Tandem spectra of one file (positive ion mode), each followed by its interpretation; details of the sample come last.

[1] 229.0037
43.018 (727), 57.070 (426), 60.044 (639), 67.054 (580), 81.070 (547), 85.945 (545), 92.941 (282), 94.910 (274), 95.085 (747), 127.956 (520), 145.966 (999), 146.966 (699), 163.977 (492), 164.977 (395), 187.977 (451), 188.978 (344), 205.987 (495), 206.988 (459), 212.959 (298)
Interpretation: Reads as inorganic or metal-containing ion. RT = 7.1 min Energy setting: 35.

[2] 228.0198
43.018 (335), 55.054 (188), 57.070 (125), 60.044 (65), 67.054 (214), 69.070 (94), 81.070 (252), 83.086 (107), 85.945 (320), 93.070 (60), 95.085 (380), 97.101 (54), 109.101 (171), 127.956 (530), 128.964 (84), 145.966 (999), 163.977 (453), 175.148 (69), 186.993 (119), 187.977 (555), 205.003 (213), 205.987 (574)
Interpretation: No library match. No confident formula. RT = 7.1 min Energy setting: 35.

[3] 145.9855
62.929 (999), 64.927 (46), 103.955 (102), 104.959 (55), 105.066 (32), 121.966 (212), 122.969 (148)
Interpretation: Reads as inorganic or metal-containing ion. RT = 7.1 min Energy setting: 35.

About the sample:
Species: Homo sapiens
MS platform: Thermo Orbitrap Fusion Lumos Tribrid
Sample metadata: treatment: untreated control; health: leukemia, short-term responder to CD19 CAR T therapy; material: CAR-T cells; method: HILIC positive mode; outcome: Short term responders
Project: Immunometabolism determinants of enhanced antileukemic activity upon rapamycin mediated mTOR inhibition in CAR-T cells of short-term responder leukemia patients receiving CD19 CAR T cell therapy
